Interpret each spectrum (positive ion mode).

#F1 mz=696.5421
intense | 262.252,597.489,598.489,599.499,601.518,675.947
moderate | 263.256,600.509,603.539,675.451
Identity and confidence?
Main product ions: 601.518 C39H69O4+, 262.252 C18H32N+. Tentatively the lipid HexCer 34:3;O2 (C40H73NO8, [M+H]+). RT 10.0 min.

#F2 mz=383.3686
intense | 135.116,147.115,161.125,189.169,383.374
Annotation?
Composition C28H47+; not identified further. This scan alone may not settle the call. RT 9.4 min.

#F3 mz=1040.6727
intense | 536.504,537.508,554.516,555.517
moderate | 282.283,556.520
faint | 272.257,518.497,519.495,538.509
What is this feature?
Ion formula probably C52H98NO19+. Much of the strong signal is not assigned to this ion. RT 9.5 min.

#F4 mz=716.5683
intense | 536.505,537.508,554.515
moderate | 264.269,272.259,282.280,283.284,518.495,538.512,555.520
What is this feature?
Neutral losses: C6H10O5 to 554.515. Composition C40H78NO9+; not identified further. RT 10.1 min.

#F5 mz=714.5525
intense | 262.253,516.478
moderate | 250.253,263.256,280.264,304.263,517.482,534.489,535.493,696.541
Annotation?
Peaks explained: 516.478 C34H62NO2+, 262.253 C18H32N+, 250.253 C17H32N+. Tentatively the lipid HexCer 34:2;O3 (C40H75NO9, [M+H]+). RT 10.0 min.

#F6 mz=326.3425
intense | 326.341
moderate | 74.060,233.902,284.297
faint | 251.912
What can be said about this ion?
Composition C21H44NO+; not identified further. This scan alone may not settle the call. RT 9.8 min.

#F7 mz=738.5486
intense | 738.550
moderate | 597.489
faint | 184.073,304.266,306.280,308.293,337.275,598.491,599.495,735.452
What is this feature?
Ion formula probably C40H77NNaO9+. Another ion of the same compound would help confirm this. RT 10.1 min.

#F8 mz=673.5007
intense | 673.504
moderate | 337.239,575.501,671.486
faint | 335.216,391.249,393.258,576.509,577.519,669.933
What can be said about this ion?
Fragment formulas: 577.519 C37H69O4+, 393.258 C21H38NaO5+. Ion formula probably C39H70NaO7+. RT 10.1 min.

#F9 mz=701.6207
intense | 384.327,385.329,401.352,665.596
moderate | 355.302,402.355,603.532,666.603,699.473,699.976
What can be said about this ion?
Neutral losses: 2 H2O to 665.596. Fragment formulas: 665.596 C44H77N2O2+, 603.532 C39H71O4+, 401.352 C26H45N2O+. Ion formula probably C44H81N2O4+. RT 9.6 min.

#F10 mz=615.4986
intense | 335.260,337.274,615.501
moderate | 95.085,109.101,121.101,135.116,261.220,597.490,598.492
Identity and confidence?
Low-mass fragments fit 135.116 C10H15+, 121.101 C9H13+, 109.101 C8H13+. Formula: undetermined. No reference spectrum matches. RT 10.0 min.

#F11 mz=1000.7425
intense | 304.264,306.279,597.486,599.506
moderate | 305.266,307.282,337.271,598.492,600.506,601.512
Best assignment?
C59H103NO9P+; most likely C59H102NO9P as [M+H]+. No structure assigned. RT 9.9 min.
Candidates for C59H102NO9P [M+H]+, with the chance of each: CCC=CCC=CCC=CCCCCCCCC(=O)OC(COC(=O)CCCCCCCC=CCC=CCCCCC)COP(=O)(O)OCCNC(=O)CCCCCCCC=CCC=CCCCCC, p=0.12; other, p=0.88

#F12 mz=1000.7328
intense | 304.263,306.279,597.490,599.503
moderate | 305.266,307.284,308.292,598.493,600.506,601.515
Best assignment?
Fragments: 306.279 C20H36NO+, 304.263 C20H34NO+. C59H103NO9P+; most likely C59H102NO9P as [M+H]+. No structure assigned. RT 9.5 min.
Candidates for C59H102NO9P [M+H]+, with the chance of each: CCC=CCC=CCC=CCCCCCCCC(=O)OC(COC(=O)CCCCCCCC=CCC=CCCCCC)COP(=O)(O)OCCNC(=O)CCCCCCCC=CCC=CCCCCC, p=0.12; other, p=0.88

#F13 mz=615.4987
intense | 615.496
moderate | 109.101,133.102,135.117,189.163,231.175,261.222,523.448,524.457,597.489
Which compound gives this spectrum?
Fragments: 523.448 C36H59O2+, 189.163 C14H21+, 135.117 C10H15+, 109.101 C8H13+. C39H67O5+; most likely C39H66O5 as [M+H]+. No structure assigned. RT 9.1 min.

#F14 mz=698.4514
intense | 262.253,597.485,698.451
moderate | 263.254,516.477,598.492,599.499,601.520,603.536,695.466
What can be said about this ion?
Formula: undetermined. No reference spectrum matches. RT 10.0 min.

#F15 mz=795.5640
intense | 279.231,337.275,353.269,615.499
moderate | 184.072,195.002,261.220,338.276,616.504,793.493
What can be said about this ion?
Neutral losses: C6H12O6 to 615.499. Formula: undetermined. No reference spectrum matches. RT 10.1 min.

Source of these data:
Source given for the study: food metagenome
Acquired on: maXis
Study design: Untargeted LC-MS/MS foodomics survey of many different foods (plants, meats, fish, teas, nuts) extracted with ethanol. Each sample is a different food item, so the design is a catalogue of food types rather than an intervention.
Food type: Wheat_raw
Material: toasted pearl couscous
Method: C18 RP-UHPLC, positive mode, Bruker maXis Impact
Setting: food
Extract: ethanol
Project: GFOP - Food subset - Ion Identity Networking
